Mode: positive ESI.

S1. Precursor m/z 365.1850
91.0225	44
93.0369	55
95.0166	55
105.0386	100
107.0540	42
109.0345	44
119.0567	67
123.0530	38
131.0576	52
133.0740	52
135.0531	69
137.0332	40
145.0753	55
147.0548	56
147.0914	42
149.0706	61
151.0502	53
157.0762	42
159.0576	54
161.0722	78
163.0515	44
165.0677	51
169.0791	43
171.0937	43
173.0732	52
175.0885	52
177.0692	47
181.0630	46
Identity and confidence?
Ion formula probably C22H25N2O3+. A better scan would help confirm this. Elutes at 1.4 min.

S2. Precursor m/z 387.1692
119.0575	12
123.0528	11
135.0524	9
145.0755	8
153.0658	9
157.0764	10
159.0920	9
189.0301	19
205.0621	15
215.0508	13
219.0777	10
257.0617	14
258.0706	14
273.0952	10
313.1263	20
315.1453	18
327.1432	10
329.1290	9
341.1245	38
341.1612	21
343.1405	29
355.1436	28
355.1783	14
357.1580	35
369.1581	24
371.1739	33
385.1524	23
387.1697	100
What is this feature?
Precursor loses H2O to 369.1581, CH2O to 357.1580. Low-mass fragments fit 153.0658 C7H9N2O2+, 145.0755 C9H9N2+. Formula: undetermined. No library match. Elutes at 1.2 min.

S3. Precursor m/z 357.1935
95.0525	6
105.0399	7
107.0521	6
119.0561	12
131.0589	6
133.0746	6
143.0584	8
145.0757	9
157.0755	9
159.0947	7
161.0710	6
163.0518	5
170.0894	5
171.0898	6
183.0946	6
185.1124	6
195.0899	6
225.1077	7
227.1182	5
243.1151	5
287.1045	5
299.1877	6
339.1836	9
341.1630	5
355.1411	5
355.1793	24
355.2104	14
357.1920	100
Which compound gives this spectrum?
Low-mass fragments fit 145.0757 C9H9N2+. Formula: undetermined. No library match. Elutes at 1.6 min.

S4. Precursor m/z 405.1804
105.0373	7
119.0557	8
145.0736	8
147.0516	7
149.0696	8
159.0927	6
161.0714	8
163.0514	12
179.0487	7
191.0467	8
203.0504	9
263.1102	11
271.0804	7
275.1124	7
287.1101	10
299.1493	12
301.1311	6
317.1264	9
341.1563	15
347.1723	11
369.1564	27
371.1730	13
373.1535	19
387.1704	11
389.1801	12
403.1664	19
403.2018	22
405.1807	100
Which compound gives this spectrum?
Ion formula probably C24H25N2O4+. A better scan would help confirm this. Elutes at 1.4 min.

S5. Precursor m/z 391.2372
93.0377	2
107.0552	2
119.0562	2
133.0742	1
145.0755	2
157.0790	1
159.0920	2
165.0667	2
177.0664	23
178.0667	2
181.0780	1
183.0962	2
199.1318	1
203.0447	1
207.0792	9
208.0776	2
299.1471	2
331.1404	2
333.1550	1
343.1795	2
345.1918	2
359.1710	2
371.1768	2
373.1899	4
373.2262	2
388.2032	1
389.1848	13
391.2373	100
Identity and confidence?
Low-mass fragments fit 145.0755 C9H9N2+. Formula: undetermined. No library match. Elutes at 1.9 min.

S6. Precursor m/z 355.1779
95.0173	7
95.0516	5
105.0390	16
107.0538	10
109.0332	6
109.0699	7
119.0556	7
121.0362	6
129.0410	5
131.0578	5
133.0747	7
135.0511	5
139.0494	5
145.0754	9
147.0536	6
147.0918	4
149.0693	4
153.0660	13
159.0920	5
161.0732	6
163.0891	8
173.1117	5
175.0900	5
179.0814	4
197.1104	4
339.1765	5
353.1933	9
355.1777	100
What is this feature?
Low-mass fragments fit 153.0660 C7H9N2O2+. Formula: undetermined. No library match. Elutes at 1.5 min.

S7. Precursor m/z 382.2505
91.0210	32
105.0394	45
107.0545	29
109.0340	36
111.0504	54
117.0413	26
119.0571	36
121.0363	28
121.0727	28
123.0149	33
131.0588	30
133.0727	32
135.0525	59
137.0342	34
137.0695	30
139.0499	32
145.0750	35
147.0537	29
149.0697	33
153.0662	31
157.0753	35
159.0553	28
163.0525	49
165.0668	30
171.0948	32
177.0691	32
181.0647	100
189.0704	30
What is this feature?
Low-mass fragments fit 153.0662 C7H9N2O2+, 139.0499 C6H7N2O2+. Formula: undetermined. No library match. Elutes at 1.4 min.

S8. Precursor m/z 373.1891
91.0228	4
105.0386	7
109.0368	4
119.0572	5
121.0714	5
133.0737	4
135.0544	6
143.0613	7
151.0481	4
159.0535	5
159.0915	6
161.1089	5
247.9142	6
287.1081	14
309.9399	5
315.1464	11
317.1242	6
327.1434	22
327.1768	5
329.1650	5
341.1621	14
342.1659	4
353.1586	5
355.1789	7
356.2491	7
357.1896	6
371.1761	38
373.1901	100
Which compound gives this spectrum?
Precursor loses H2O to 355.1789, CH4O to 341.1621. Formula: undetermined. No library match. Elutes at 1.9 min.

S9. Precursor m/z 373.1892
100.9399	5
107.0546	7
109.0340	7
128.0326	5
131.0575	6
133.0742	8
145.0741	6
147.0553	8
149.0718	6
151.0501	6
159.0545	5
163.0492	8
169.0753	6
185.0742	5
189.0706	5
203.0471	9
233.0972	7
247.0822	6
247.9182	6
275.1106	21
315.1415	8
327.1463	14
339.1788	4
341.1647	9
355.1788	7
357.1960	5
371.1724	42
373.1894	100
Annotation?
Precursor loses H2O to 355.1788, C2H6O to 327.1463. Formula: undetermined. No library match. Elutes at 1.5 min.

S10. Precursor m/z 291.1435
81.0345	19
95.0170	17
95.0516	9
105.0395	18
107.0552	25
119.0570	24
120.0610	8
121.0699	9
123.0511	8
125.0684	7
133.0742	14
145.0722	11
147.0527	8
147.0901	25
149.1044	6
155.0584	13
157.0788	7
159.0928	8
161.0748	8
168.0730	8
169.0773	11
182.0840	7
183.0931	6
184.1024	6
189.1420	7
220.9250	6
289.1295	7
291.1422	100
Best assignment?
Formula: undetermined. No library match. Elutes at 1.3 min.

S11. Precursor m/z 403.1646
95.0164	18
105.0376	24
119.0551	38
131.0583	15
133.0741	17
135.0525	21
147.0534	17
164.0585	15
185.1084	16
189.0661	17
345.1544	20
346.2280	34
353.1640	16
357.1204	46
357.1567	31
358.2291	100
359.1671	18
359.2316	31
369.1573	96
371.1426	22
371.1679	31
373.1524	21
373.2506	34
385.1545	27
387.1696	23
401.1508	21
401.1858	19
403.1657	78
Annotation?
Precursor loses H2O to 385.1545, CH2O to 373.1524. Formula: undetermined. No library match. Elutes at 1.2 min.

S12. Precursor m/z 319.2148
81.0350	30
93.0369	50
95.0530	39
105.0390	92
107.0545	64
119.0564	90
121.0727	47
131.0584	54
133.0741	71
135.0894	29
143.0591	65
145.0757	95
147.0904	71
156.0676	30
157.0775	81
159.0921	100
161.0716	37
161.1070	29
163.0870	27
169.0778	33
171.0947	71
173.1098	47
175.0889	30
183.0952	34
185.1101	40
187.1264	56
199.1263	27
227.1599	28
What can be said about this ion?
Low-mass fragments fit 161.1070 C10H13N2+, 145.0757 C9H9N2+. Formula: undetermined. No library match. Elutes at 1.9 min.

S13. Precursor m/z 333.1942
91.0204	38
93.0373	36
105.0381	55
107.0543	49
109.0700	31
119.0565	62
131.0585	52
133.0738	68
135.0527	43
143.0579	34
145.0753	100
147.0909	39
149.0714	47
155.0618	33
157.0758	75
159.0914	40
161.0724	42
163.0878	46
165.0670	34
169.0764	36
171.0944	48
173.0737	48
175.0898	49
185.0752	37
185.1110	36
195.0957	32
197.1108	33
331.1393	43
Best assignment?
Low-mass fragments fit 169.0764 C11H9N2+. Formula: undetermined. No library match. Elutes at 1.3 min.

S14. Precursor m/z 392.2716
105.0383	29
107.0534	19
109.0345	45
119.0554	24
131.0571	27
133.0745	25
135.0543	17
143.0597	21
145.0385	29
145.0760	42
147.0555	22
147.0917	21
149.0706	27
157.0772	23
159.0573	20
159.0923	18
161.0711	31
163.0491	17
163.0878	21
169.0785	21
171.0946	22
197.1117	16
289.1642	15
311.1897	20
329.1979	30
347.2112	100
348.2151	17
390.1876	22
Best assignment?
Low-mass fragments fit 145.0760 C9H9N2+. Formula: undetermined. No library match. Elutes at 1.3 min.

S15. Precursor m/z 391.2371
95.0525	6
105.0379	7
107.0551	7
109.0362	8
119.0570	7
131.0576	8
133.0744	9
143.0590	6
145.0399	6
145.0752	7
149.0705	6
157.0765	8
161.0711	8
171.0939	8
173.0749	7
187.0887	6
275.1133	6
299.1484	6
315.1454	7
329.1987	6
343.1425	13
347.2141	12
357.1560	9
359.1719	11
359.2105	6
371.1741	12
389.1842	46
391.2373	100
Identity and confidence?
Precursor loses CH4O to 359.2105. Formula: undetermined. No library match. Elutes at 1.2 min.

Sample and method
Organism: Sarcophyton glaucum
Instrument: maXis
Study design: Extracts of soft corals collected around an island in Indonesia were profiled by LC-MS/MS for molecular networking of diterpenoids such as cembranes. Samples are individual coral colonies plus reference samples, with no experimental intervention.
Sample: material: soft coral, dried; extract: dichloromethane-methanol (1:1); method: C18 reverse phase, ESI positive, maXis; setting: marine, 5-30 m depth
Project: Indonesian Marine Soft Coral in Sabang Island 2020
Repository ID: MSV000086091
